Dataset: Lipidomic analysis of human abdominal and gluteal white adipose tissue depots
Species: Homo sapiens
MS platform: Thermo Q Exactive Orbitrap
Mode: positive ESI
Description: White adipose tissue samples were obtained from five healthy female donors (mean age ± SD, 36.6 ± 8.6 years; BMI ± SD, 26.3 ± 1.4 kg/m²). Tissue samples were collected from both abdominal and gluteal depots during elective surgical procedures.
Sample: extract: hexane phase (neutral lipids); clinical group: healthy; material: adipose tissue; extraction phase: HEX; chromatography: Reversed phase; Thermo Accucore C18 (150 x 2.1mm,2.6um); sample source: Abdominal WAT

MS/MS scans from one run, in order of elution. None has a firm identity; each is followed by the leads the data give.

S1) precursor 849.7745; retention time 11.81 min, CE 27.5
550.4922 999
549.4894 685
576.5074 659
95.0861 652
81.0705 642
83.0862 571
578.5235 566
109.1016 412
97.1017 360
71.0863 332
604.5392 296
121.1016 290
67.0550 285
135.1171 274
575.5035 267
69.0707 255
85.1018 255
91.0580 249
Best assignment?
The ion is C53H102NO6+. Class: Glycerolipids. What was isolated is the M+1 isotope of that ion. Estimated probability 0.98.

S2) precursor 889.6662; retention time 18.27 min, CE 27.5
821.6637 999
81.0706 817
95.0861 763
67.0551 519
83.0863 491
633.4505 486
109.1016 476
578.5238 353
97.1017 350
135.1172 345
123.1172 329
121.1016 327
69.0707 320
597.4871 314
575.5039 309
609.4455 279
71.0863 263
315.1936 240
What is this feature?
By mass alone: 109.1016 C8H13+, 97.1017 C7H13+, 95.0861 C7H11+, 83.0863 C6H11+, 81.0706 C6H9+, 71.0863 C5H11+, 69.0707 C5H9+, 67.0551 C5H7+.

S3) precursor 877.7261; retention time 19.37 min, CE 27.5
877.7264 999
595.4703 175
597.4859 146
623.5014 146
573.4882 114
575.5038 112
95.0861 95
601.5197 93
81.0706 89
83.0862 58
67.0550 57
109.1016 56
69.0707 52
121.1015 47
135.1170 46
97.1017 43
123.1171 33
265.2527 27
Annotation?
The ion is C55H98NaO6+. Class: Glycerolipids. Estimated probability 0.95.
Fragment ions: 67.0550 = C5H7+ | 69.0707 = C5H9+ | 81.0706 = C6H9+ | 83.0862 = C6H11+ | 95.0861 = C7H11+ | 97.1017 = C7H13+ | 109.1016 = C8H13+ | 573.4882 = C35H66NaO4+ | 575.5038 = C35H68NaO4+ | 601.5197 = C37H70NaO4+ | 877.7264 = precursor

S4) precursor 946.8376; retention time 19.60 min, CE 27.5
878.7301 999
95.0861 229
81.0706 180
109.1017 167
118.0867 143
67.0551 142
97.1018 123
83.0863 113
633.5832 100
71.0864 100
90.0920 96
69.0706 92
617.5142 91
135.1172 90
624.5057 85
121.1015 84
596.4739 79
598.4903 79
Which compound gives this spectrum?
By mass alone: 118.0867 C5H12NO2+, 109.1017 C8H13+, 97.1018 C7H13+, 95.0861 C7H11+, 90.0920 C4H12NO+, 83.0863 C6H11+, 81.0706 C6H9+, 71.0864 C5H11+, 69.0706 C5H9+, 67.0551 C5H7+.

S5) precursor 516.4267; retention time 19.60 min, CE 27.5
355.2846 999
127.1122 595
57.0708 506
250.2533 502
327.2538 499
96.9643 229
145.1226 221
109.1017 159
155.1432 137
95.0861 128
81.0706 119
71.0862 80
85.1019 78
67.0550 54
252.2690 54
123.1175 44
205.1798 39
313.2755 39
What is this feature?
The ion is C29H58NO6+. Class: Glycerolipids. Estimated probability 1.00.
Fragment ions: 57.0708 = C4H9+ | 67.0550 = C5H7+ | 71.0862 = C5H11+ | 81.0706 = C6H9+ | 85.1019 = C6H13+ | 95.0861 = C7H11+ | 109.1017 = C8H13+ | 127.1122 = C8H15O+ | 145.1226 = C8H17O2+ | 155.1432 = C10H19O+ | 250.2533 = C17H32N+ | 252.2690 = C17H34N+ | 327.2538 = C19H35O4+

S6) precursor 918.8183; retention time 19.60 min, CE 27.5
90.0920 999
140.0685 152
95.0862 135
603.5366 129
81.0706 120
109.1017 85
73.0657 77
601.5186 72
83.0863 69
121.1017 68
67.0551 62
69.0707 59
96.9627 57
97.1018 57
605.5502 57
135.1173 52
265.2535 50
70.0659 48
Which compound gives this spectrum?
By mass alone: 109.1017 C8H13+, 97.1018 C7H13+, 95.0862 C7H11+, 90.0920 C4H12NO+, 83.0863 C6H11+, 81.0706 C6H9+, 73.0657 C4H9O+, 69.0707 C5H9+, 67.0551 C5H7+.

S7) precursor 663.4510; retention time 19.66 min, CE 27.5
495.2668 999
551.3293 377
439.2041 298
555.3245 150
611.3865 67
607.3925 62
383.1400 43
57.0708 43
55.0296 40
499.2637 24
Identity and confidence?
[M+H]+ of C42H63O4P, probably Tris(2,4-di-tert-butylphenyl)phosphate, CC(C)(C)c1ccc(OP(=O)(Oc2ccc(C(C)(C)C)cc2C(C)(C)C)Oc2ccc(C(C)(C)C)cc2C(C)(C)C)c(C(C)(C)C)c1. Class: Organic phosphoric acids and derivatives. Estimated probability 0.78.
Structure candidates for C42H63O4P [M+H]+, most likely first: Tris(2,4-di-tert-butylphenyl)phosphate, CC(C)(C)c1ccc(OP(=O)(Oc2ccc(C(C)(C)C)cc2C(C)(C)C)Oc2ccc(C(C)(C)C)cc2C(C)(C)C)c(C(C)(C)C)c1 0.78 | tris(3,5-ditert-butylphenyl) phosphate, CC(C)(C)c1cc(OP(=O)(Oc2cc(C(C)(C)C)cc(C(C)(C)C)c2)Oc2cc(C(C)(C)C)cc(C(C)(C)C)c2)cc(C(C)(C)C)c1 0.04 | other 0.18
Fragment ions: 57.0708 = C4H9+ (*C(C)(C)C) | 439.2041 = C26H32O4P+ | 495.2668 = C30H40O4P+ | 551.3293 = C34H48O4P+ | 607.3925 = C38H56O4P+ (loss of C4H8)

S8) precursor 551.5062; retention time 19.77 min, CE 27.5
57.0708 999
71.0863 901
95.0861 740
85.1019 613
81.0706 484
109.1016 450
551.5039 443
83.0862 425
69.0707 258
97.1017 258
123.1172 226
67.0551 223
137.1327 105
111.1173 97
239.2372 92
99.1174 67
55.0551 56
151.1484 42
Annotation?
Best ion formula, uncertain: C35H67O4+.
Fragment ions: 55.0551 = C4H7+ | 57.0708 = C4H9+ | 67.0551 = C5H7+ | 69.0707 = C5H9+ | 71.0863 = C5H11+ | 81.0706 = C6H9+ | 83.0862 = C6H11+ | 85.1019 = C6H13+ | 95.0861 = C7H11+ | 97.1017 = C7H13+ | 99.1174 = C7H15+ | 109.1016 = C8H13+ | 111.1173 = C8H15+ | 137.1327 = C10H17+ | 151.1484 = C11H19+ | 239.2372 = C16H31O+ | 551.5039 = precursor

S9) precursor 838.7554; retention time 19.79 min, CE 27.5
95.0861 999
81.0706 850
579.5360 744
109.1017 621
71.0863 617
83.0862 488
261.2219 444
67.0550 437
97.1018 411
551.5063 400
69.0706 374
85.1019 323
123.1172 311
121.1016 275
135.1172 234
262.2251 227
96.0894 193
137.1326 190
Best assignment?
By mass alone: 137.1326 C10H17+, 109.1017 C8H13+, 97.1018 C7H13+, 95.0861 C7H11+, 85.1019 C6H13+, 83.0862 C6H11+, 81.0706 C6H9+, 71.0863 C5H11+, 69.0706 C5H9+, 67.0550 C5H7+.

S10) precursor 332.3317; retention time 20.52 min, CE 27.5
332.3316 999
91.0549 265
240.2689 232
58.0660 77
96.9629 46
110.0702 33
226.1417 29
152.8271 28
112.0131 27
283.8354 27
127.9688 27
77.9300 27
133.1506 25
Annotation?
By mass alone: 91.0549 C7H7+, 58.0660 C3H8N+. Commonly read as 91.0549 (benzyl or tropylium), though other structures fit.

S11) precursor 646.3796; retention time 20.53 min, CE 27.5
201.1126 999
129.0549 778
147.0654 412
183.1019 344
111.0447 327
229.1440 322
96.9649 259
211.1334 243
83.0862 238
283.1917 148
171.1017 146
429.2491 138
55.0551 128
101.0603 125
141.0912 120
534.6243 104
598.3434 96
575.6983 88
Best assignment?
Best ion formula, uncertain: C32H56NO12+. Estimated probability 0.72.
Structure candidates for C32H52O12 [M+NH4]+, most likely first: O=C1CCCCCCC(=O)OCCCCOC(=O)CCCCC(=O)OCCCCOC(=O)CCCCC(=O)OCCCCO1 (in silico) 0.06 | O=C1CCCCC(=O)OCCCCOC(=O)CCCCC(=O)OCCCCOC(=O)CCCCC(=O)OCCCCCCO1 (in silico) 0.05 | other 0.89
Fragment ions: 55.0551 = C4H7+ | 83.0862 = C6H11+ | 101.0603 = C5H9O2+ | 111.0447 = C6H7O2+ | 129.0549 = C6H9O3+ | 141.0912 = C8H13O2+ | 147.0654 = C6H11O4+ | 171.1017 = C9H15O3+ | 183.1019 = C10H15O3+ | 201.1126 = C10H17O4+ | 211.1334 = C12H19O3+ | 229.1440 = C12H21O4+ | 283.1917 = C16H27O4+ | 429.2491 = C22H37O8+

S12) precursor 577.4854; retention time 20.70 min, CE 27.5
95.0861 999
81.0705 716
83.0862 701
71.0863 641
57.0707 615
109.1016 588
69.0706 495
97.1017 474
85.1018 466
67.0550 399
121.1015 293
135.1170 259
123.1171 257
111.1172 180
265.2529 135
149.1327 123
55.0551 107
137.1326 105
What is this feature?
Best ion formula, uncertain: C36H65O5+. The spectrum may be mixed.
Fragment ions: 55.0551 = C4H7+ | 57.0707 = C4H9+ | 67.0550 = C5H7+ | 69.0706 = C5H9+ | 71.0863 = C5H11+ | 81.0705 = C6H9+ | 83.0862 = C6H11+ | 85.1018 = C6H13+ | 95.0861 = C7H11+ | 97.1017 = C7H13+ | 109.1016 = C8H13+ | 111.1172 = C8H15+ | 137.1326 = C10H17+ | 149.1327 = C11H17+

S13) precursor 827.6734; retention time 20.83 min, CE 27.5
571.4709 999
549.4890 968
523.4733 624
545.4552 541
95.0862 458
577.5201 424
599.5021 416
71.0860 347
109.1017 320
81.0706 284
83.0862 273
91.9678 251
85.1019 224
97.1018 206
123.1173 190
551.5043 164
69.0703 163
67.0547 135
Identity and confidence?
By mass alone: 109.1017 C8H13+, 97.1018 C7H13+, 95.0862 C7H11+, 85.1019 C6H13+, 83.0862 C6H11+, 81.0706 C6H9+, 71.0860 C5H11+, 69.0703 C5H9+, 67.0547 C5H7+. The spectrum may be mixed.

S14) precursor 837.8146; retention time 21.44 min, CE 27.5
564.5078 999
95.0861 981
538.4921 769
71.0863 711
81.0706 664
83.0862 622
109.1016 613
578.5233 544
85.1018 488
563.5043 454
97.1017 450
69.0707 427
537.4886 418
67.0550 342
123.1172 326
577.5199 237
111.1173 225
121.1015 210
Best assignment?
By mass alone: 111.1173 C8H15+, 109.1016 C8H13+, 97.1017 C7H13+, 95.0861 C7H11+, 85.1018 C6H13+, 83.0862 C6H11+, 81.0706 C6H9+, 71.0863 C5H11+, 69.0707 C5H9+, 67.0550 C5H7+. The spectrum may be mixed.

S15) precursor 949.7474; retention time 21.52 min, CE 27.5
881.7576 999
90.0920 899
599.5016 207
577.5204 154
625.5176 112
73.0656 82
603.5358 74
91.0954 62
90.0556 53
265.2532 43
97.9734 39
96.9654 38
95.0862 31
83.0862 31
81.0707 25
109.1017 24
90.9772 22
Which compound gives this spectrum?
By mass alone: 90.0920 C4H12NO+, 90.0556 C3H8NO2+, 73.0656 C4H9O+.

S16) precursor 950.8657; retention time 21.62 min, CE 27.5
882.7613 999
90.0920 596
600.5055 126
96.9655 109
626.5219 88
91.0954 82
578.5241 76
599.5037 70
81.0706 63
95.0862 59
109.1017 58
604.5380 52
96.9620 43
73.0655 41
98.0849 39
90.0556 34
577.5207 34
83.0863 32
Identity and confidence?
By mass alone: 109.1017 C8H13+, 95.0862 C7H11+, 90.0920 C4H12NO+, 81.0706 C6H9+.

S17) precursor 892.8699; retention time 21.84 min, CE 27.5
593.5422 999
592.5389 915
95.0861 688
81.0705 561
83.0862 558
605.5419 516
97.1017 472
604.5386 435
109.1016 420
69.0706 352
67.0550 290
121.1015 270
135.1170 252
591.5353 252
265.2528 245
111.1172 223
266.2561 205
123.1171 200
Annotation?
Best ion formula, uncertain: C57H114NO5+. Estimated probability 0.76. The spectrum may be mixed.
Fragment ions: 67.0550 = C5H7+ | 69.0706 = C5H9+ | 81.0705 = C6H9+ | 83.0862 = C6H11+ | 95.0861 = C7H11+ | 97.1017 = C7H13+ | 109.1016 = C8H13+ | 111.1172 = C8H15+

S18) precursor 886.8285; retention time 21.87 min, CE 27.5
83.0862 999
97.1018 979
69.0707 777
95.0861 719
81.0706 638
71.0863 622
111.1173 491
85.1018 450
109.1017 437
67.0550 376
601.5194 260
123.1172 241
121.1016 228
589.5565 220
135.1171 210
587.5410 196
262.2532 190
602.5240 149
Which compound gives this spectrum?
By mass alone: 111.1173 C8H15+, 109.1017 C8H13+, 97.1018 C7H13+, 95.0861 C7H11+, 85.1018 C6H13+, 83.0862 C6H11+, 81.0706 C6H9+, 71.0863 C5H11+, 69.0707 C5H9+, 67.0550 C5H7+.

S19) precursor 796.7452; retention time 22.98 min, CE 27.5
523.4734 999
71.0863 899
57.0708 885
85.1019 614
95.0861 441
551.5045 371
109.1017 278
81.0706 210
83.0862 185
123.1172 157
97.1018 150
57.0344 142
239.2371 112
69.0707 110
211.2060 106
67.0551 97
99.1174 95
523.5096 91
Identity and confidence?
By mass alone: 109.1017 C8H13+, 99.1174 C7H15+, 97.1018 C7H13+, 95.0861 C7H11+, 85.1019 C6H13+, 83.0862 C6H11+, 81.0706 C6H9+, 71.0863 C5H11+, 69.0707 C5H9+, 67.0551 C5H7+.

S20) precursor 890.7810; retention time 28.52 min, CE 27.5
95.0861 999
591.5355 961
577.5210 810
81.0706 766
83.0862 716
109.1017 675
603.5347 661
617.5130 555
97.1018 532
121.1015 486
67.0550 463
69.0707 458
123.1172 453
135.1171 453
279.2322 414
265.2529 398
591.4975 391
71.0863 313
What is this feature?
Ion C55H104NO7+, likely [M+NH4]+ of C55H100O7; structure open. Class: Glycerolipids. Estimated probability 0.93.
Fragment ions: 67.0550 = C5H7+ | 69.0707 = C5H9+ | 71.0863 = C5H11+ | 81.0706 = C6H9+ | 83.0862 = C6H11+ | 95.0861 = C7H11+ | 97.1018 = C7H13+ | 109.1017 = C8H13+ | 279.2322 = C18H31O2+ | 577.5210 = C37H69O4+ | 591.5355 = C38H71O4+

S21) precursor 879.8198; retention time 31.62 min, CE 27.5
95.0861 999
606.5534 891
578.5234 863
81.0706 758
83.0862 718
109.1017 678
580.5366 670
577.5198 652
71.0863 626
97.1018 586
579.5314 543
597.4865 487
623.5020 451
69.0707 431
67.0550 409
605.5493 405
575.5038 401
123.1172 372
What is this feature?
By mass alone: 109.1017 C8H13+, 97.1018 C7H13+, 95.0861 C7H11+, 83.0862 C6H11+, 81.0706 C6H9+, 71.0863 C5H11+, 69.0707 C5H9+, 67.0550 C5H7+. The spectrum may be mixed.
